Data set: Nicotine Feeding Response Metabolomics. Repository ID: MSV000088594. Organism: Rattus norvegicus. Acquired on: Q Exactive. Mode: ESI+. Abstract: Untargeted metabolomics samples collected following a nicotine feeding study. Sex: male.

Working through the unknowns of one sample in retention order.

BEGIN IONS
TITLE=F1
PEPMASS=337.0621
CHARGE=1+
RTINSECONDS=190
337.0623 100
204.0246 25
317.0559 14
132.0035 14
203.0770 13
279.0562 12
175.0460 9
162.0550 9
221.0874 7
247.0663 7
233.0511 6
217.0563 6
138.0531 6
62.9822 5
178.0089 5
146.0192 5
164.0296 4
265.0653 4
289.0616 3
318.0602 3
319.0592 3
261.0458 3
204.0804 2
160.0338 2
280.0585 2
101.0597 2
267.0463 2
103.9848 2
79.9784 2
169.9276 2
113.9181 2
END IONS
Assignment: Mass differences fit HF to 317.0559. Low-mass fragments fit 101.0597 C5H9O2+. No formula scored well. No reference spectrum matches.

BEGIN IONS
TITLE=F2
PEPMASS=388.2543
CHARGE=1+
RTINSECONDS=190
89.0598 100 C4H9O2+ (*CCOCCO)
133.0862 57 C6H13O3+ (*CCOCCOCCO)
371.2276 15 C16H35O9+
177.1124 13 C8H17O4+ (*CCOCCOCCOCCO)
90.0631 4
87.0441 4 C4H7O2+
END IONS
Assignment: [M+NH4]+ of C16H34O9, probably Octaethylene glycol, OCCOCCOCCOCCOCCOCCOCCOCCO. Likely class: Organooxygen compounds.
Candidates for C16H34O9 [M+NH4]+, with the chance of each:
Octaethylene glycol, OCCOCCOCCOCCOCCOCCOCCOCCO: 90%
something else: 10%

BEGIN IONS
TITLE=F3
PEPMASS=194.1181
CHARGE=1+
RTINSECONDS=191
194.1181 100 C11H16NO2+ precursor
135.0444 53 C8H7O2+
58.0656 20 C3H8N+
59.0496 8 C3H7O+
170.9735 7
172.9778 7
89.0598 7
130.0172 7
142.9785 5
136.0480 5
131.9512 4
149.9617 4
126.9724 4
93.0699 3 C7H9+
83.9298 3
149.0600 3 C9H9O2+
113.9407 3
135.1168 3 C10H15+
119.9514 3
125.9645 2
154.9671 2
107.0495 2 C7H7O+
END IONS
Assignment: Best ion formula, uncertain: C11H16NO2+.
Candidates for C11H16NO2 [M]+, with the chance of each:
(3-carboxyphenyl)methyl-trimethylazanium, C[N+](C)(C)Cc1cccc(C(=O)O)c1: 23%
(4-carboxyphenyl)methyl-trimethylazanium, C[N+](C)(C)Cc1ccc(C(=O)O)cc1: 5%
something else: 72%

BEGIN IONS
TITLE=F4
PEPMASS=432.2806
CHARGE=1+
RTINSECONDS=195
89.0598 100 C4H9O2+ (*CCOCCO)
133.0863 60 C6H13O3+ (*CCOCCOCCO)
177.1124 13 C8H17O4+ (*CCOCCOCCOCCO)
415.2539 9 C18H39O10+
87.0442 5 C4H7O2+
90.0631 4
END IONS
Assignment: [M+NH4]+ of C18H38O10, probably Nonaethylene glycol, OCCOCCOCCOCCOCCOCCOCCOCCOCCO. Likely class: Organooxygen compounds.
Candidates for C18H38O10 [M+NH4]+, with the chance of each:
Nonaethylene glycol, OCCOCCOCCOCCOCCOCCOCCOCCOCCO: 88%
something else: 12%

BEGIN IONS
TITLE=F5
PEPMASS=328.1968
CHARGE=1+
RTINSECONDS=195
89.0598 100 C4H9O2+ (*CCOCCO)
73.0287 79 C3H5O2+
133.0862 69 C6H13O3+ (*CCOCCOCCO)
283.1752 54 C12H27O7+
177.1126 21 C8H17O4+ (*CCOCCOCCOCCO)
311.1702 6 C13H27O8+
205.1073 6
171.9933 5
90.0629 5
134.0900 4
239.1499 4 C10H23O6+
END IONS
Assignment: [M+NH4]+ of C13H26O8, probably O=COCCOCCOCCOCCOCCOCCO. Likely class: Carboxylic acids and derivatives.
Candidates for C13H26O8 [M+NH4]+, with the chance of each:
O=COCCOCCOCCOCCOCCOCCO: 75%
something else: 25%

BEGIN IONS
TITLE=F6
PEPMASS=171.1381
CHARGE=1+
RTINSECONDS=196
71.0495 100 C4H7O+
171.1382 28 C10H19O2+ precursor
88.9527 24
111.0807 20 C7H11O+
85.0649 19 C5H9O+
107.0857 18 C8H11+
89.0710 18
93.0700 17 C7H9+
135.1171 15 C10H15+
67.0546 14 C5H7+
69.0703 12 C5H9+
83.0857 12 C6H11+
100.1122 12
97.0648 11 C6H9O+
81.0701 11 C6H9+
125.0964 10 C8H13O+
109.1015 10 C8H13+
72.0447 8
79.0545 8 C6H7+
153.1277 7 C10H17O+
148.9774 6
153.0912 6
55.0547 6 C4H7+
84.9599 5
106.9633 5
148.0277 4
150.0143 4
122.0196 4
END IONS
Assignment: Probably FA 10:1, C10H18O2, as [M+H]+.

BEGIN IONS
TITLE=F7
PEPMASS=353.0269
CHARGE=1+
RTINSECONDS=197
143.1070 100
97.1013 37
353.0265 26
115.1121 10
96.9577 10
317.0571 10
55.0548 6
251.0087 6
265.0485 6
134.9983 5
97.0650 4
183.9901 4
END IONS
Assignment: Low-mass fragments fit 143.1070 C8H15O2+, 115.1121 C7H15O+, 97.1013 C7H13+, 55.0548 C4H7+. No formula scored well. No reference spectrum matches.

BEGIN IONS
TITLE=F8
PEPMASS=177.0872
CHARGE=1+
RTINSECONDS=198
102.0551 100 C4H8NO2+ (*CCNCC(=O)O)
56.0500 25 C3H6N+
177.0872 11 C6H13N2O4+ precursor
131.0819 7 C5H11N2O2+
117.0702 6
103.0584 5
END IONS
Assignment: [M+H]+ of C6H12N2O4, probably Ethylenediaminediacetic acid, O=C(O)CNCCNCC(=O)O. Likely class: Carboxylic acids and derivatives.
Candidates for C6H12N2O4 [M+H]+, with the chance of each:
Ethylenediaminediacetic acid, O=C(O)CNCCNCC(=O)O: 72%
2-[2-aminoethyl(carboxymethyl)amino]acetic acid, NCCN(CC(=O)O)CC(=O)O: 11%
something else: 17%

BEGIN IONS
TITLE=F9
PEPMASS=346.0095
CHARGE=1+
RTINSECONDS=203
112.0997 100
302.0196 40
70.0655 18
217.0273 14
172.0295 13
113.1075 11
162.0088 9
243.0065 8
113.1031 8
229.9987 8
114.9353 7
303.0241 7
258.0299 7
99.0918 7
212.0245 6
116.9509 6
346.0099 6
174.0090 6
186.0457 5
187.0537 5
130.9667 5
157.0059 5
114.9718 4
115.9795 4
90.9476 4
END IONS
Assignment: Mass differences fit CO2 to 302.0196. Low-mass fragments fit 113.1075 C6H13N2+, 99.0918 C5H11N2+, 70.0655 C4H8N+. Often a marker: 70.0655 (proline immonium); isomers are possible. No formula scored well. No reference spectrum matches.

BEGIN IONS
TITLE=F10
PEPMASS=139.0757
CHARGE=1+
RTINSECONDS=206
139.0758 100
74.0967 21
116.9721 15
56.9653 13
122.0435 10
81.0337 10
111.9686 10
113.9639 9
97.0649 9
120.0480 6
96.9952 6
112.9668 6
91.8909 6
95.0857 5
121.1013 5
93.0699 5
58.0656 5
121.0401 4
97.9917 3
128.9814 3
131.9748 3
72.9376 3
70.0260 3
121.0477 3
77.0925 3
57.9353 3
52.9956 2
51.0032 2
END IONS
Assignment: The ion is C8H11O2+. Possibly formed in the source.

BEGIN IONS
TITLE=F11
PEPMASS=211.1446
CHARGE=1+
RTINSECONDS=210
93.0700 100 C7H9+
133.1015 60 C10H13+
109.0649 53 C7H9O+
151.1122 32 C10H15O+
107.0858 27 C8H11+
153.0913 23 C9H13O2+
111.0806 16 C7H11O+
211.1441 13 C11H19N2O2+ precursor
95.0856 13 C7H11+
177.0913 12
150.1279 12 C10H16N+
88.0757 12 C4H10NO+
135.0809 11 C9H11O+
58.0656 11 C3H8N+
110.0964 10 C7H12N+
88.9527 10
81.0701 10 C6H9+
125.0965 10 C8H13O+
137.0966 10 C9H13O+
95.0493 9 C6H7O+
123.0808 8 C8H11O+
99.0442 8 C5H7O2+
137.0602 8 C8H9O2+
147.9901 8
109.1016 8 C8H13+
61.0401 7
168.1385 7 C10H18NO+
135.1174 7 C10H15+
97.0650 7 C6H9O+
94.0733 7
151.0752 7 C9H11O2+
153.0546 7
139.0759 6 C8H11O2+
111.0443 6 C6H7O2+
165.0916 6 C10H13O2+
110.0213 6
END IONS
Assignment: Tentatively Cyclo(proline-leucine), CC(C)CC1NC(=O)C2CCCN2C1=O or a related isomer (C11H18N2O2, [M+H]+). A better scan would help confirm this.
Candidates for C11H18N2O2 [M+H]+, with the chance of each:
Cyclo(proline-leucine), CC(C)CC1NC(=O)C2CCCN2C1=O: 56%
something else: 44%

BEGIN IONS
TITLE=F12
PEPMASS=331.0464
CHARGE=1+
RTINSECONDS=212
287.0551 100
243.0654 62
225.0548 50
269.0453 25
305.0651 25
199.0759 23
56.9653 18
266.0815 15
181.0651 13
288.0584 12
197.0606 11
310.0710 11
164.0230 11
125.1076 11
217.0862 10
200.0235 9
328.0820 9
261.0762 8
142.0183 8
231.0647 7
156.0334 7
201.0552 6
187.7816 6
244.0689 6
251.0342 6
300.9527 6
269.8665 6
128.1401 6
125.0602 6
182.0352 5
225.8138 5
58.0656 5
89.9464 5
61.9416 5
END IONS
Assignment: Low-mass fragments fit 125.1076 C7H13N2+, 125.0602 C7H9O2+, 58.0656 C3H8N+. No formula scored well. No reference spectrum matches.

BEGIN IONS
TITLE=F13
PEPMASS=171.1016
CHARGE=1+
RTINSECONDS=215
111.0807 100 C7H11O+
109.1014 84 C8H13+
125.0965 74 C8H13O+
88.9527 40
67.0546 34 C5H7+
93.0699 33 C7H9+
107.0857 32 C8H11+
83.0857 30 C6H11+
89.0710 25
153.0914 24 C9H13O2+
69.0702 24 C5H9+
100.1122 23
72.0447 18
55.0548 13 C4H7+
155.1071 11
137.0966 10
81.0701 10 C6H9+
130.9668 10
95.0857 9 C7H11+
148.9774 9
112.0840 9
71.0495 9 C4H7O+
126.0999 8
148.0190 7
135.1172 7
148.0275 7
110.0685 7
119.0859 6
85.0649 6 C5H9O+
109.0651 6 C7H9O+
59.0496 5 C3H7O+
111.0443 5 C6H7O2+
113.0597 5 C6H9O2+
57.0340 5 C3H5O+
130.0084 5
135.0809 5 C9H11O+
END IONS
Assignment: Ion C9H15O3+, likely [M+H]+ of C9H14O3; structure open.

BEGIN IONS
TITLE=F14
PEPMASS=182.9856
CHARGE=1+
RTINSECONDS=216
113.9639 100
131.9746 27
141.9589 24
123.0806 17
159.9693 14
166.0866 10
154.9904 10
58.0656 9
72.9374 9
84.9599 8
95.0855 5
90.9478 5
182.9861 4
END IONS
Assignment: Reads as inorganic or metal-containing ion.

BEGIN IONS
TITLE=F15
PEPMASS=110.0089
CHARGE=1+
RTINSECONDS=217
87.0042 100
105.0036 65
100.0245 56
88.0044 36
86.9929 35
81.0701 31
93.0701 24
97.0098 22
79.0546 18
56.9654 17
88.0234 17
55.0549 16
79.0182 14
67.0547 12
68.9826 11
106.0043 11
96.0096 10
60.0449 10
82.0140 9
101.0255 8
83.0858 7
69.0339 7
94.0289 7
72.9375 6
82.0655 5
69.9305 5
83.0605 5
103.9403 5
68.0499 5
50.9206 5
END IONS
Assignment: Probably not a sample metabolite as such: magnesium adduct ion, MgC3H4NO2+.

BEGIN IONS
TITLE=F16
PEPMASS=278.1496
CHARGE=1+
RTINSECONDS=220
156.0809 100 C11H10N+
130.0655 91 C9H8N+
233.1286 56 C13H17N2O2+
174.0917 46 C11H12NO+
149.0235 34 C8H5O3+
215.1181 26 C13H15N2O+
234.1319 17
97.0649 16 C6H9O+
233.0921 14 C12H13N2O3+
115.0756 13 C6H11O2+
157.0844 11
80.9481 10
191.1182 9 C11H15N2O+
131.0691 9
139.8804 6
76.0394 5 C2H6NO2+
59.0421 5
57.0704 5 C4H9+
111.9399 5
71.0521 4
END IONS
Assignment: Ion C14H20N3O3+, likely [M+NH4]+ of C14H16N2O3; structure open. A better scan would help confirm this.
Candidates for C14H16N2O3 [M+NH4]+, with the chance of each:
ethyl 2-[[2-(1H-indol-3-yl)acetyl]amino]acetate, CCOC(=O)CNC(=O)Cc1c[nH]c2ccccc12: 13%
something else: 87%
